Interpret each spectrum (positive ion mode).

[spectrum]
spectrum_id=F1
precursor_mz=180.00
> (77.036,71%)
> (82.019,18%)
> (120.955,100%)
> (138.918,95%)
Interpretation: Reads as inorganic or metal-containing ion. A better scan would help confirm this. RT = 4.5 min

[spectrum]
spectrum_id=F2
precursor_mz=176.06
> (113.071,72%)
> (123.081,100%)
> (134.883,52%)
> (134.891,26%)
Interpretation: Reads as inorganic or metal-containing ion. A better scan would help confirm this. RT = 4.5 min

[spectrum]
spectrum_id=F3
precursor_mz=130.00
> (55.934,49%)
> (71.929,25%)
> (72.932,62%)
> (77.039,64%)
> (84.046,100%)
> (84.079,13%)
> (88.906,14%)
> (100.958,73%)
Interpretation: Reads as inorganic or metal-containing ion. A better scan would help confirm this. RT = 4.5 min

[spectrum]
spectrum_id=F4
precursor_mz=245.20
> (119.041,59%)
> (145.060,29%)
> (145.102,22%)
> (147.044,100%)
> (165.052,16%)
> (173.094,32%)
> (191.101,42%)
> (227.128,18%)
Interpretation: Reads as inorganic or metal-containing ion. A better scan would help confirm this. RT = 4.5 min

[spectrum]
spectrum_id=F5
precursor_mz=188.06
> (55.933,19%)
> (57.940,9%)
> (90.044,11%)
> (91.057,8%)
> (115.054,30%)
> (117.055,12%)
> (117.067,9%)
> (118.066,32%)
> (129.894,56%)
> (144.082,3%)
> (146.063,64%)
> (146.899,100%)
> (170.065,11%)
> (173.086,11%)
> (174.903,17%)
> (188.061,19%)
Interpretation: Reads as inorganic or metal-containing ion. A better scan would help confirm this. RT = 4.5 min

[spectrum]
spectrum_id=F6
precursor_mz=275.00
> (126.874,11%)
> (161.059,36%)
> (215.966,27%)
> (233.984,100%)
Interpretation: Reads as inorganic or metal-containing ion. A better scan would help confirm this. RT = 4.5 min

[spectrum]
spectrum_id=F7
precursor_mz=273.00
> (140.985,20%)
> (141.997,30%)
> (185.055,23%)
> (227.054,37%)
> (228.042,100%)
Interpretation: Reads as inorganic or metal-containing ion. A better scan would help confirm this. RT = 4.5 min

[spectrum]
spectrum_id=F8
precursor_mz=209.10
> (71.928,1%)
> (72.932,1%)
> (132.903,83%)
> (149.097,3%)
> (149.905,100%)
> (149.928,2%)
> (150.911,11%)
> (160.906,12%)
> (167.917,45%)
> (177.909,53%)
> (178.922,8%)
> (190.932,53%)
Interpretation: Reads as inorganic or metal-containing ion. RT = 4.5 min

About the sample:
Source: Mus musculus
Instrument: ABI Sciex 5600 TripleTOF
Genotype: Ahr knockout (Ahr-/-)
Treatment: none (chow diet)
Material: serum
Run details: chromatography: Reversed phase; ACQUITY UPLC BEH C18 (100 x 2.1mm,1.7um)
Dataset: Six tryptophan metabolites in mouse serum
